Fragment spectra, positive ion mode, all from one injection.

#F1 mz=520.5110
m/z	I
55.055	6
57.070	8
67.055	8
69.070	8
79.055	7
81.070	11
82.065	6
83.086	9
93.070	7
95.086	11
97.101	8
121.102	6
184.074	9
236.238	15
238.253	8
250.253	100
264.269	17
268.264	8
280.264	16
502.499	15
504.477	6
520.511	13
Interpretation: A weak lead: Cer 34:1;O2, C34H67NO3, [M+H-H2O]+. A better scan would help confirm this. Estimated probability 0.52. It comes off at 397 s.
Annotated peaks: 520.511 = precursor | 504.477 = C33H62NO2+ | 502.499 = C34H64NO+ | 280.264 = C18H34NO+ | 268.264 = C17H34NO+ | 264.269 = C18H34N+ | 250.253 = C17H32N+ | 238.253 = C16H32N+ | 236.238 = C16H30N+ | 121.102 = C9H13+ | 97.101 = C7H13+ | 95.086 = C7H11+ | 93.070 = C7H9+ | 83.086 = C6H11+ | 82.065 = C5H8N+ | 81.070 = C6H9+ | 79.055 = C6H7+ | 69.070 = C5H9+ | 67.055 = C5H7+ | 57.070 = C4H9+ | 55.055 = C4H7+

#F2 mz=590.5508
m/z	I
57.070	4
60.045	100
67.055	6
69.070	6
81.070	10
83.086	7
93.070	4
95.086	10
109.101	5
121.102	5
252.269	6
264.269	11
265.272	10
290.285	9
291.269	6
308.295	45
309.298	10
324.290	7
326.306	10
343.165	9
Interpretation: Ion formula probably C38H72NO3+. Estimated probability 0.57. It comes off at 425 s.
Annotated peaks: 326.306 = C20H40NO2+ | 324.290 = C20H38NO2+ | 308.295 = C20H38NO+ | 291.269 = C20H35O+ | 290.285 = C20H36N+ | 264.269 = C18H34N+ | 252.269 = C17H34N+ | 121.102 = C9H13+ | 109.101 = C8H13+ | 95.086 = C7H11+ | 93.070 = C7H9+ | 83.086 = C6H11+ | 81.070 = C6H9+ | 69.070 = C5H9+ | 67.055 = C5H7+ | 60.045 = C2H6NO+ | 57.070 = C4H9+

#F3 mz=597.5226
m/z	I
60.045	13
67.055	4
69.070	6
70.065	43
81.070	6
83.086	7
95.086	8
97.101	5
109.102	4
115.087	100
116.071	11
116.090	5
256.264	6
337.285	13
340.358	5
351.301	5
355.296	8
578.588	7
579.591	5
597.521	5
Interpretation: C35H69N2O5+; most likely C35H68N2O5 as [M+H]+. No structure assigned. Estimated probability 0.95. It comes off at 345 s.
Possible structures for C35H68N2O5 [M+H]+ (probability): CCCCCCCCCCCCC(CC(=O)NC(CCCN)C(=O)O)OC(=O)CCCCCCCCCCCC(C)C (in silico), p=10% | CC(C)CCCCCCCCCCCC(=O)OC(CCCCCCCCCC(C)C)CC(=O)NC(CCCN)C(=O)O (in silico), p=5% | CCCCCCCCCCCCCCC(=O)OC(CCCCCCC)CCCCCCC(=O)NC(CCCN)C(=O)O, p=3% | 5-amino-2-(9-undecanoyloxynonadecanoylamino)pentanoic acid, CCCCCCCCCCC(=O)OC(CCCCCCCCCC)CCCCCCCC(=O)NC(CCCN)C(=O)O, p=3% | not listed, p=79%
Annotated peaks: 597.521 = precursor | 355.296 = C20H39N2O3+ | 351.301 = C21H39N2O2+ | 340.358 = C22H46NO+ | 337.285 = C20H37N2O2+ | 256.264 = C16H34NO+ | 116.071 = C5H10NO2+ | 115.087 = C5H11N2O+ | 109.102 = C8H13+ | 97.101 = C7H13+ | 95.086 = C7H11+ | 83.086 = C6H11+ | 81.070 = C6H9+ | 70.065 = C4H8N+ | 69.070 = C5H9+ | 67.055 = C5H7+ | 60.045 = C2H6NO+

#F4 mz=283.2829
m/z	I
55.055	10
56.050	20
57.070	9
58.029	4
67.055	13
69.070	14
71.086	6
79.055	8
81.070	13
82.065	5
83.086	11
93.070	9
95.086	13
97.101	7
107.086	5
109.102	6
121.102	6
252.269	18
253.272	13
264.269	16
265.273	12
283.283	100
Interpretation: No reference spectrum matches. No formula scored well. Precursor loses H2O to 265.273, CH2O to 253.272. Small ions: 83.086 C6H11+, 82.065 C5H8N+, 81.070 C6H9+, 79.055 C6H7+, 71.086 C5H11+, 69.070 C5H9+, 67.055 C5H7+, 58.029 C2H4NO+, 57.070 C4H9+, 56.050 C3H6N+, 55.055 C4H7+. It comes off at 300 s.

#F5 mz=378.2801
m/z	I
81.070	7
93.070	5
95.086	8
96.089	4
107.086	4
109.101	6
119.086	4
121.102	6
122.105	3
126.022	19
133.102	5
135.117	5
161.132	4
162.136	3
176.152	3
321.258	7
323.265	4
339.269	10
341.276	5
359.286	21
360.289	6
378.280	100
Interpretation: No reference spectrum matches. No formula scored well. Small ions: 161.132 C12H17+, 135.117 C10H15+, 133.102 C10H13+, 121.102 C9H13+, 119.086 C9H11+, 109.101 C8H13+, 107.086 C8H11+, 95.086 C7H11+, 93.070 C7H9+, 81.070 C6H9+. It comes off at 294 s.

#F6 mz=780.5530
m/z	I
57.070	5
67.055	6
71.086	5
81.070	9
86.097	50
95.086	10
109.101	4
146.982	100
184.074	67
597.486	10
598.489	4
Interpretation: Ion formula probably C44H79NO8P+. Estimated probability 0.69. It comes off at 463 s.
Annotated peaks: 597.486 = C32H70O7P+ | 184.074 = C5H15NO4P+ | 109.101 = C8H13+ | 95.086 = C7H11+ | 86.097 = C5H12N+ | 81.070 = C6H9+ | 71.086 = C5H11+ | 67.055 = C5H7+ | 57.070 = C4H9+

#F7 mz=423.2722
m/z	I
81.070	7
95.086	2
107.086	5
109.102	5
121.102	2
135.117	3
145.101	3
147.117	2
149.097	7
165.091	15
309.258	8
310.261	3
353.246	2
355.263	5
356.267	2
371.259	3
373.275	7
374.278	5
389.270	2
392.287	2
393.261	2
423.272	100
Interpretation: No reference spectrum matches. No formula scored well. Precursor loses CH2O to 393.261. Small ions: 149.097 C10H13O+, 147.117 C11H15+, 145.101 C11H13+, 135.117 C10H15+, 121.102 C9H13+, 109.102 C8H13+, 107.086 C8H11+, 95.086 C7H11+, 81.070 C6H9+. It comes off at 280 s.

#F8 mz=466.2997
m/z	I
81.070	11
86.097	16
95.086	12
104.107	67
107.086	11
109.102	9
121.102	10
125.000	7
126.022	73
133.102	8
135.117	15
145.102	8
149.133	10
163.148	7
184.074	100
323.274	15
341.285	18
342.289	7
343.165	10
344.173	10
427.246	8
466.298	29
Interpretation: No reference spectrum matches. Formula candidates: C26H44NO4S+, score 0.81. Assuming C26H44NO4S+: peaks explained: 341.285 C24H37O+, 323.274 C24H35+, 163.148 C12H19+, 149.133 C11H17+, 145.102 C11H13+, 135.117 C10H15+, 133.102 C10H13+, 126.022 C2H8NO3S+, 121.102 C9H13+, 109.102 C8H13+, 107.086 C8H11+, 104.107 C5H14NO+, 95.086 C7H11+, 86.097 C5H12N+, 81.070 C6H9+. It comes off at 270 s.

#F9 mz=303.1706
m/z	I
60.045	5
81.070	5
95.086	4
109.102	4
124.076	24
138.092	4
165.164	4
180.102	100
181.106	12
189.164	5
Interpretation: Ion formula probably C17H23N2O3+. Estimated probability 0.53. It comes off at 275 s.
Annotated peaks: 189.164 = C14H21+ | 180.102 = C10H14NO2+ | 138.092 = C8H12NO+ | 124.076 = C7H10NO+ | 109.102 = C8H13+ | 95.086 = C7H11+ | 81.070 = C6H9+ | 60.045 = C2H6NO+

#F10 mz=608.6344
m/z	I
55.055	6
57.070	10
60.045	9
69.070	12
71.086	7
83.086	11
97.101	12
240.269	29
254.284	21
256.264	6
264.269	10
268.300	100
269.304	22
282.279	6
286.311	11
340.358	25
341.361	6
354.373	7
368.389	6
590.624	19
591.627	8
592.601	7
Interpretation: Ion formula probably C40H82NO2+. A better scan would help confirm this. Estimated probability 0.69. It comes off at 455 s.
Annotated peaks: 590.624 = C40H80NO+ | 368.389 = C24H50NO+ | 354.373 = C23H48NO+ | 340.358 = C22H46NO+ | 286.311 = C18H40NO+ | 282.279 = C18H36NO+ | 268.300 = C18H38N+ | 264.269 = C18H34N+ | 256.264 = C16H34NO+ | 254.284 = C17H36N+ | 240.269 = C16H34N+ | 97.101 = C7H13+ | 83.086 = C6H11+ | 71.086 = C5H11+ | 69.070 = C5H9+ | 60.045 = C2H6NO+ | 57.070 = C4H9+ | 55.055 = C4H7+

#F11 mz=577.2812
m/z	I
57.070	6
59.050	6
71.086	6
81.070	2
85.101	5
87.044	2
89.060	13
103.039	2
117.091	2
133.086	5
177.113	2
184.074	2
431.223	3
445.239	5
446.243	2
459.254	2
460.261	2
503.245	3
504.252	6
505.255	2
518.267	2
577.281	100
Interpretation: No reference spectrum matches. Formula candidates: C34H41O8+, score 0.74. Assuming C34H41O8+: peaks explained: 503.245 C31H35O6+, 459.254 C30H35O4+, 445.239 C29H33O4+, 431.223 C28H31O4+, 117.091 C6H13O2+, 103.039 C4H7O3+, 87.044 C4H7O2+, 85.101 C6H13+, 81.070 C6H9+, 71.086 C5H11+, 59.050 C3H7O+, 57.070 C4H9+. Precursor loses C5H8O4 to 445.239, C6H10O4 to 431.223. It comes off at 349 s.

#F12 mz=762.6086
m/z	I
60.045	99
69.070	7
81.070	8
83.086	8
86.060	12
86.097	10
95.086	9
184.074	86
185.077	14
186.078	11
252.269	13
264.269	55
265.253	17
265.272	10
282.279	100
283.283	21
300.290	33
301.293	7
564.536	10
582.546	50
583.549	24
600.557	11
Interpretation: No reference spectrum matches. No formula scored well. Precursor loses C6H10O5 to 600.557, C6H12O6 to 582.546. Small ions: 95.086 C7H11+, 86.097 C5H12N+, 86.060 C4H8NO+, 83.086 C6H11+, 81.070 C6H9+, 69.070 C5H9+, 60.045 C2H6NO+. It comes off at 406 s.

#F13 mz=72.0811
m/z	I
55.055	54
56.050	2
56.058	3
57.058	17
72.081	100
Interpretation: Ion formula probably C4H10N+. Estimated probability 0.87. It comes off at 490 s.
Annotated peaks: 72.081 = precursor | 56.050 = C3H6N+ | 55.055 = C4H7+

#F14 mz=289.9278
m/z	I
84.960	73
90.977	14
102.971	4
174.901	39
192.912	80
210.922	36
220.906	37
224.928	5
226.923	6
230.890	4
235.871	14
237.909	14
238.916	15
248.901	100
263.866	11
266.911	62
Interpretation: Reads as inorganic or metal-containing ion. Estimated probability 0.80. It comes off at 485 s.

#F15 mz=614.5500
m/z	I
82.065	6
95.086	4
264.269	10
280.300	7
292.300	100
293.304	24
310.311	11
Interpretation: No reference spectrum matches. Formula candidates: C40H72NO3+, score 0.89. The first would be C40H71NO3 as [M+H]+. Assuming C40H72NO3+: main product ions: 310.311 C20H40NO+, 292.300 C20H38N+, 280.300 C19H38N+, 264.269 C18H34N+, 95.086 C7H11+, 82.065 C5H8N+. It comes off at 441 s.

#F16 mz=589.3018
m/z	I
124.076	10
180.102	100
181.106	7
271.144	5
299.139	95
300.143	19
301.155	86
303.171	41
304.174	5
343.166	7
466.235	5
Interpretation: [M+H]+ of C33H40N4O6; a weak lead is C=CC1=C(C)C(Cc2[nH]c(Cc3[nH]c(C=C4NC(=O)C(C)=C4CC)c(C)c3CCC(=O)O)c(CCC(=O)O)c2C)NC1=O or something close to it. Estimated probability 0.51. It comes off at 319 s.
Annotated peaks: 466.235 = C26H32N3O5+ | 343.166 = C19H23N2O4+ | 303.171 = C17H23N2O3+ | 301.155 = C17H21N2O3+ | 299.139 = C17H19N2O3+ | 271.144 = C16H19N2O2+ | 180.102 = C10H14NO2+ | 124.076 = C7H10NO+

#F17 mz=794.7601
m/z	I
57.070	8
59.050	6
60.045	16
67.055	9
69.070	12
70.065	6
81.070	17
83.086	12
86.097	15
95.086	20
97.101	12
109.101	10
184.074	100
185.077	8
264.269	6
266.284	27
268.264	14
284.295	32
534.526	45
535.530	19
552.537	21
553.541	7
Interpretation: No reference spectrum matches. No formula scored well. Small ions: 109.101 C8H13+, 97.101 C7H13+, 95.086 C7H11+, 86.097 C5H12N+, 83.086 C6H11+, 81.070 C6H9+, 70.065 C4H8N+, 69.070 C5H9+, 67.055 C5H7+, 60.045 C2H6NO+, 59.050 C3H7O+, 57.070 C4H9+. It comes off at 426 s.

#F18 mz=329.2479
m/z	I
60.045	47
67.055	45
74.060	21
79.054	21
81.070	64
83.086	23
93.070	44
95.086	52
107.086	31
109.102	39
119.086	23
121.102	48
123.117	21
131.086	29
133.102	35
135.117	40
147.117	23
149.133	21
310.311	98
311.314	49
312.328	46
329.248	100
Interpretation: Ion formula probably C22H33O2+. Estimated probability 0.71. It comes off at 337 s.
Annotated peaks: 329.248 = precursor | 149.133 = C11H17+ | 147.117 = C11H15+ | 135.117 = C10H15+ | 133.102 = C10H13+ | 131.086 = C10H11+ | 123.117 = C9H15+ | 121.102 = C9H13+ | 119.086 = C9H11+ | 109.102 = C8H13+ | 107.086 = C8H11+ | 95.086 = C7H11+ | 93.070 = C7H9+ | 83.086 = C6H11+ | 81.070 = C6H9+ | 79.054 = C6H7+ | 67.055 = C5H7+

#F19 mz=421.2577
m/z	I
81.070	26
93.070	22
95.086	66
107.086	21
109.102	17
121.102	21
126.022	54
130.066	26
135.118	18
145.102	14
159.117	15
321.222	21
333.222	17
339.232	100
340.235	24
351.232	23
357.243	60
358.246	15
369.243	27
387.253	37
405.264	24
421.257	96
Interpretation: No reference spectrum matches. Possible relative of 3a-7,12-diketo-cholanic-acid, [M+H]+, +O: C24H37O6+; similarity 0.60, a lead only. No formula scored well. Precursor loses CH2O2 + H2O to 357.243. Small ions: 159.117 C12H15+, 145.102 C11H13+, 135.118 C10H15+, 130.066 C9H8N+, 121.102 C9H13+, 109.102 C8H13+, 107.086 C8H11+, 95.086 C7H11+, 93.070 C7H9+, 81.070 C6H9+. It comes off at 262 s.

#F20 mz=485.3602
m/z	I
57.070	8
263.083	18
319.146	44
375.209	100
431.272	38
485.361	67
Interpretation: The ion is C29H50NaO4+. Another ion of the same compound would help confirm this. Much of the strong signal is not assigned to this ion. It comes off at 361 s.

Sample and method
Species: Mus musculus
Mass spectrometer: Q-Exactive
Study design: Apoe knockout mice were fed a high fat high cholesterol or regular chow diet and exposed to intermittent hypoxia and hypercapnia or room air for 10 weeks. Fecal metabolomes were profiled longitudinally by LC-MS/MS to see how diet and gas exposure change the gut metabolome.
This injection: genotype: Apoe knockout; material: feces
Dataset: ApoEKO IHC mousegut
